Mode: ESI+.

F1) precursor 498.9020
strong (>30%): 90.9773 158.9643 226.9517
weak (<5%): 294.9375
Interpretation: Likely salt cluster ion: C7H3O10F6Na6+. Estimated probability 0.96. Eluted at 12.4 min.

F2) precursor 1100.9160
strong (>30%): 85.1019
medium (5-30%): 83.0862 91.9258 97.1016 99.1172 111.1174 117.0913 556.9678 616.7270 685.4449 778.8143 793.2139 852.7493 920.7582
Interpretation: Low-mass fragments fit 117.0913 C6H13O2+, 111.1174 C8H15+, 99.1172 C7H15+, 97.1016 C7H13+, 85.1019 C6H13+, 83.0862 C6H11+. Formula: undetermined. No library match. Eluted at 12.4 min.

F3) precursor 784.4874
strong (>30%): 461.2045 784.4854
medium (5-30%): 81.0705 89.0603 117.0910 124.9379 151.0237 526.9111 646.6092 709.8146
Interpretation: Low-mass fragments fit 117.0910 C6H13O2+, 89.0603 C4H9O2+, 81.0705 C6H9+. Formula: undetermined. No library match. Eluted at 12.4 min.

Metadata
Organism: Mus musculus
Mass spectrometer: Q Exactive
Study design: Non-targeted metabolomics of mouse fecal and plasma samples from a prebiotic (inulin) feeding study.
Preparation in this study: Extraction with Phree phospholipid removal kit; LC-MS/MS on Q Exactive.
Sample metadata: material: plasma; extract: Phree phospholipid removal kit; treatment: inulin prebiotic
Title: Plasma and Fecal Samples
Tags: metabolomics, plasma
